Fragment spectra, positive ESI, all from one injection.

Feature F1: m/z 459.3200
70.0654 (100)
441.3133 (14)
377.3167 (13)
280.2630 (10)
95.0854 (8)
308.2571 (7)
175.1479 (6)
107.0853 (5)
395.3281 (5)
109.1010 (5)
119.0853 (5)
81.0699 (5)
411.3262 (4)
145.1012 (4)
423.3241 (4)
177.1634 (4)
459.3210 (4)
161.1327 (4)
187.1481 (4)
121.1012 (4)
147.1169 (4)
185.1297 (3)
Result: Formula candidates: C27H43N2O4+ (score 0.74, explains 86%). The first would be C27H42N2O4 as [M+H]+. If C27H43N2O4+: main product ions: 377.3167 C23H41N2O2+, 308.2571 C19H34NO2+, 280.2630 C18H34NO+, 175.1479 C13H19+, 145.1012 C11H13+, 119.0853 C9H11+, 109.1010 C8H13+, 107.0853 C8H11+, 95.0854 C7H11+, 81.0699 C6H9+, 70.0654 C4H8N+. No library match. Eluted at 364 s.

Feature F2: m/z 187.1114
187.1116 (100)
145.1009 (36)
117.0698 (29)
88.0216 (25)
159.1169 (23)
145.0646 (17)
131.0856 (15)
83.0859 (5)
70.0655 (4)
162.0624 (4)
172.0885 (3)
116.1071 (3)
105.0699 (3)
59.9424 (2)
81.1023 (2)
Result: Neutral losses: CO to 159.1169, C2H2O to 145.1009, C3H6 to 145.0646. Low-mass fragments fit 159.1169 C12H15+, 145.1009 C11H13+, 131.0856 C10H11+, 117.0698 C9H9+, 105.0699 C8H9+, 83.0859 C6H11+. Formula: undetermined. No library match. Eluted at 364 s.

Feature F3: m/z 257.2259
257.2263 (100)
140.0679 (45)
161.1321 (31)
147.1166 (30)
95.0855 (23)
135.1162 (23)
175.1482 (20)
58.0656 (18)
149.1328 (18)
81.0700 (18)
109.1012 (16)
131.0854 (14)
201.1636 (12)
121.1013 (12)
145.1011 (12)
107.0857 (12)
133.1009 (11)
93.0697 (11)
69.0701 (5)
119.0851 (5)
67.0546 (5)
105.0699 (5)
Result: Ion formula C19H29+; adduct and structure open. Eluted at 372 s.
Peak assignments: 257.2263 precursor; 201.1636 C15H21+ (C4H8 lost); 175.1482 C13H19+ (C6H10 lost); 161.1321 C12H17+ (C7H12 lost); 149.1328 C11H17+; 147.1166 C11H15+; 145.1011 C11H13+; 135.1162 C10H15+; 133.1009 C10H13+; 131.0854 C10H11+; 121.1013 C9H13+; 119.0851 C9H11+; 109.1012 C8H13+; 107.0857 C8H11+; 105.0699 C8H9+; 95.0855 C7H11+; 93.0697 C7H9+; 81.0700 C6H9+; 69.0701 C5H9+; 67.0546 C5H7+
Chance of each structure: Androstane-3,17-diol, CC12CCC3C(CCC4CC(O)CCC43C)C1CCC2O as [M+H-2H2O]+: 30%; Androstenol, CC12C=CCC1C1CCC3CC(O)CCC3(C)C1CC2 as [M+H-H2O]+: 11%; CC12CCCC=C1CCC1C2CCC2(C)C(O)CCC12 as [M+H-H2O]+: 9%; CC12CCCCC1=CCC1C2=CCC2(C)CCCC12 as [M+H]+: 4%; something else: 46%

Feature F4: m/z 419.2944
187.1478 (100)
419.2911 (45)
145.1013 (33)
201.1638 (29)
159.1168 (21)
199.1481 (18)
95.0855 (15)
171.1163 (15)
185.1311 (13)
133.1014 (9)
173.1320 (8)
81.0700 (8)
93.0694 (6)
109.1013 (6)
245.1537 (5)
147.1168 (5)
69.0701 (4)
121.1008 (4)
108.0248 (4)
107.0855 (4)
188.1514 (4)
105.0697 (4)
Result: Tentative composition C29H39O2+. Another ion of the same compound would help confirm this. Eluted at 378 s.
Peak assignments: 419.2911 precursor; 245.1537 C16H21O2+; 201.1638 C15H21+; 199.1481 C15H19+; 187.1478 C14H19+; 173.1320 C13H17+; 171.1163 C13H15+; 159.1168 C12H15+; 147.1168 C11H15+; 145.1013 C11H13+; 133.1014 C10H13+; 121.1008 C9H13+; 109.1013 C8H13+; 107.0855 C8H11+; 105.0697 C8H9+; 95.0855 C7H11+; 93.0694 C7H9+; 81.0700 C6H9+; 69.0701 C5H9+

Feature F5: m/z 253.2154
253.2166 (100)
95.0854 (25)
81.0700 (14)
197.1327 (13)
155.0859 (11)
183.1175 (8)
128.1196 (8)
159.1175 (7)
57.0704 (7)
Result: Tentative composition C16H29O2+. Eluted at 382 s.
Peak assignments: 253.2166 precursor; 95.0854 C7H11+; 81.0700 C6H9+; 57.0704 C4H9+
Chance of each structure for C16H28O2 [M+H]+: (1,7,7-trimethyl-2-bicyclo[2.2.1]heptanyl) hexanoate, CCCCCC(=O)OC1CC2CCC1(C)C2(C)C: 17%; 2-Methoxy-5 (6)Epoxy-Tetrahydrocaryophyllene, COC1(C)CCC2OC2(C)CCC2C1CC2(C)C: 7%; CCC(C)C(=O)OC1(C)C2(C)CCC(C2)C1(C)C: 5%; something else: 71%

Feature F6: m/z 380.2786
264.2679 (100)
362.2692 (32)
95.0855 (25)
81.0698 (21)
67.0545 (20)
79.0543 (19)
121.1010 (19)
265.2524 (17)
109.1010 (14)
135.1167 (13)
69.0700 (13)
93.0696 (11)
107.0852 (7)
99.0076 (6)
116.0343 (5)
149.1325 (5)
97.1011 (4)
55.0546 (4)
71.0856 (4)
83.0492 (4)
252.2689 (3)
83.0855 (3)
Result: Tentatively the lipid Cer 22:3;O4 (C22H39NO5, [M+H-H2O]+). Eluted at 396 s.
Peak assignments: 362.2692 C22H36NO3+ (H2O lost); 265.2524 C18H33O+; 264.2679 C18H34N+; 149.1325 C11H17+; 135.1167 C10H15+; 121.1010 C9H13+; 116.0343 C4H6NO3+; 109.1010 C8H13+; 107.0852 C8H11+; 99.0076 C4H3O3+; 97.1011 C7H13+; 95.0855 C7H11+; 93.0696 C7H9+; 83.0492 C5H7O+; 81.0698 C6H9+; 79.0543 C6H7+; 71.0856 C5H11+; 69.0700 C5H9+; 67.0545 C5H7+; 55.0546 C4H7+

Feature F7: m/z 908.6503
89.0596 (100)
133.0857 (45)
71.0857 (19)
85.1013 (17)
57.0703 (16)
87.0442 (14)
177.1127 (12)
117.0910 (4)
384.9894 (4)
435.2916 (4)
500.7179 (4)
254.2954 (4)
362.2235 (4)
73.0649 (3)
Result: [M+NH4]+ of C44H90O17; a weak lead is CCCCCCCCCCCCOCCOCCOCCOCCOCCOCCOCCOCCOCCOCCOCCOCCOCCOCCOCCOCCO or something close to it. Eluted at 418 s.
Peak assignments: 177.1127 C8H17O4+; 133.0857 C6H13O3+; 117.0910 C6H13O2+; 89.0596 C4H9O2+; 87.0442 C4H7O2+; 85.1013 C6H13+; 71.0857 C5H11+; 57.0703 C4H9+
Chance of each structure for C44H90O17 [M+NH4]+: CCCCCCCCCCCCOCCOCCOCCOCCOCCOCCOCCOCCOCCOCCOCCOCCOCCOCCOCCOCCO: 25%; something else: 75%

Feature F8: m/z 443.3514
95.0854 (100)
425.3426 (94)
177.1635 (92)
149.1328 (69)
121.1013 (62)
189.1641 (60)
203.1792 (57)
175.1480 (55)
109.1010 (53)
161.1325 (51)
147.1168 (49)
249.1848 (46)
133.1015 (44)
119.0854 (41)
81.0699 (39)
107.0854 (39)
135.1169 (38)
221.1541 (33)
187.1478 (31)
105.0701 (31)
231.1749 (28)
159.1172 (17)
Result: Low-mass fragments fit 161.1325 C12H17+, 159.1172 C12H15+, 149.1328 C11H17+, 147.1168 C11H15+, 135.1169 C10H15+, 133.1015 C10H13+, 121.1013 C9H13+, 119.0854 C9H11+, 109.1010 C8H13+, 107.0854 C8H11+, 105.0701 C8H9+, 95.0854 C7H11+, 81.0699 C6H9+. Formula: undetermined. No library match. Eluted at 421 s.

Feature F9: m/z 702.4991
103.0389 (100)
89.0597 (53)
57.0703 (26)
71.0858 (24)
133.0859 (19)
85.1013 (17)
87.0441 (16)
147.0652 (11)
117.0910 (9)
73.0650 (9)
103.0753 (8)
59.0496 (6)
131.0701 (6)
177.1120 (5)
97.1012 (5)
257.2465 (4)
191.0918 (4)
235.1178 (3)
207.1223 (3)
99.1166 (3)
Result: [M+NH4]+ of C34H68O13; a weak lead is CCCCCCCCCCCCOCCOCCOCCOCCOCCOCCOCCOCCOCCOCCOCC(=O)O or something close to it. Eluted at 423 s.
Peak assignments: 257.2465 C16H33O2+; 177.1120 C8H17O4+; 147.0652 C6H11O4+; 133.0859 C6H13O3+; 131.0701 C6H11O3+; 117.0910 C6H13O2+; 103.0753 C5H11O2+; 103.0389 C4H7O3+; 97.1012 C7H13+; 89.0597 C4H9O2+; 87.0441 C4H7O2+; 85.1013 C6H13+; 73.0650 C4H9O+; 71.0858 C5H11+; 59.0496 C3H7O+; 57.0703 C4H9+
Chance of each structure for C34H68O13 [M+NH4]+: CCCCCCCCCCCCOCCOCCOCCOCCOCCOCCOCCOCCOCCOCCOCC(=O)O: 54%; something else: 46%

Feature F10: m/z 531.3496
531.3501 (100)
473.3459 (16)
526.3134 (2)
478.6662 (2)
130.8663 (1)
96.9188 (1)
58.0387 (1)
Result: [M+Na]+ of C26H52O9; a weak lead is CCCCCCCCCCCCOCCOCCOCCOCCOCCOCCOCC(=O)O or something close to it. Another ion of the same compound would help confirm this. Eluted at 427 s.

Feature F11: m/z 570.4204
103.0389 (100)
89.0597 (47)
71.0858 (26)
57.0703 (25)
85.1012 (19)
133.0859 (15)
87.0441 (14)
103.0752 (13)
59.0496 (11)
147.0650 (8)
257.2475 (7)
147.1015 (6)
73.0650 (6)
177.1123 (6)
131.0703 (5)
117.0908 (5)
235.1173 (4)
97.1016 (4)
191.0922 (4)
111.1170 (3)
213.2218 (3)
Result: [M+NH4]+ of C28H56O10; a weak lead is CCCCCCCCCCCCOCCOCCOCCOCCOCCOCCOCCOCC(=O)O or something close to it. Eluted at 427 s.
Peak assignments: 257.2475 C16H33O2+; 235.1173 C10H19O6+; 177.1123 C8H17O4+; 147.1015 C7H15O3+; 147.0650 C6H11O4+; 133.0859 C6H13O3+; 131.0703 C6H11O3+; 117.0908 C6H13O2+; 103.0752 C5H11O2+; 103.0389 C4H7O3+; 89.0597 C4H9O2+; 87.0441 C4H7O2+; 85.1012 C6H13+; 73.0650 C4H9O+; 71.0858 C5H11+; 59.0496 C3H7O+; 57.0703 C4H9+
Chance of each structure for C28H56O10 [M+NH4]+: CCCCCCCCCCCCOCCOCCOCCOCCOCCOCCOCCOCC(=O)O: 55%; something else: 45%

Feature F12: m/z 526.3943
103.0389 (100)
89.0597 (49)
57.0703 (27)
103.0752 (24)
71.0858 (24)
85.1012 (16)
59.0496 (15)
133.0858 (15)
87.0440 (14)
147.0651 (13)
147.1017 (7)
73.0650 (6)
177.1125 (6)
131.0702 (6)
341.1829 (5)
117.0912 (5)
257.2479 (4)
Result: [M+NH4]+ of C26H52O9; a weak lead is CCCCCCCCCCCCOCCOCCOCCOCCOCCOCCOCC(=O)O or something close to it. Eluted at 428 s.
Peak assignments: 257.2479 C16H33O2+; 177.1125 C8H17O4+; 147.1017 C7H15O3+; 147.0651 C6H11O4+; 133.0858 C6H13O3+; 131.0702 C6H11O3+; 117.0912 C6H13O2+; 103.0752 C5H11O2+; 103.0389 C4H7O3+; 89.0597 C4H9O2+; 87.0440 C4H7O2+; 85.1012 C6H13+; 73.0650 C4H9O+; 71.0858 C5H11+; 59.0496 C3H7O+; 57.0703 C4H9+
Chance of each structure for C26H52O9 [M+NH4]+: CCCCCCCCCCCCOCCOCCOCCOCCOCCOCCOCC(=O)O: 62%; CCCCCCCCOCCOCCOCCOCCOCCOCCOCC(=O)OC(C)(C)C: 5%; something else: 33%

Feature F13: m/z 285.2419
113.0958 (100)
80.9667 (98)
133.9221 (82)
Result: Tentative composition C17H33O3+. Eluted at 447 s.

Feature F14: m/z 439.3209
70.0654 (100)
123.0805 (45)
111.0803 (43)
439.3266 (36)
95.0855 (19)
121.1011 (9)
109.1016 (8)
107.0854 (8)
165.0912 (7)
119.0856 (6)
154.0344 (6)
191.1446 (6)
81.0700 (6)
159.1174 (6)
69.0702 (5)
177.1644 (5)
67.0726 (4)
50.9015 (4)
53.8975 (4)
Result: Low-mass fragments fit 165.0912 C10H13O2+, 123.0805 C8H11O+, 121.1011 C9H13+, 119.0856 C9H11+, 111.0803 C7H11O+, 109.1016 C8H13+, 107.0854 C8H11+, 95.0855 C7H11+, 81.0700 C6H9+, 70.0654 C4H8N+. Formula: undetermined. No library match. Eluted at 448 s.

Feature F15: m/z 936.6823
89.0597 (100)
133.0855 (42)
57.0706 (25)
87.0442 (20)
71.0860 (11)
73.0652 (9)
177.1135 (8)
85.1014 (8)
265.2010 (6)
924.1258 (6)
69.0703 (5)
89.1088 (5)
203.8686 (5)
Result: [M+NH4]+ of C46H94O17; a weak lead is CCCCCCCCCCCCCCOCCOCCOCCOCCOCCOCCOCCOCCOCCOCCOCCOCCOCCOCCOCCOCCO or something close to it. Eluted at 459 s.
Peak assignments: 265.2010 C13H29O5+; 133.0855 C6H13O3+; 89.0597 C4H9O2+; 87.0442 C4H7O2+; 85.1014 C6H13+; 73.0652 C4H9O+; 71.0860 C5H11+; 69.0703 C5H9+; 57.0706 C4H9+
Chance of each structure for C46H94O17 [M+NH4]+: CCCCCCCCCCCCCCOCCOCCOCCOCCOCCOCCOCCOCCOCCOCCOCCOCCOCCOCCOCCOCCO: 41%; something else: 59%

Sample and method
Organism or sample type: Mus musculus
Acquired on: Q Exactive
Run details: extract: methanol-water (1:1); latitude and longitude as deposited: 42.06 N, 87.67 W; treatment: BBS (control); strain: C57BL/6N; method: C18 reverse phase, positive mode, Q Exactive; time: surgery; sleep: ad libitum; material: stool
Dataset: ONR Primary - Stool
Keywords: sleep, GNPS, ONR, Stool, Metabolomics
MassIVE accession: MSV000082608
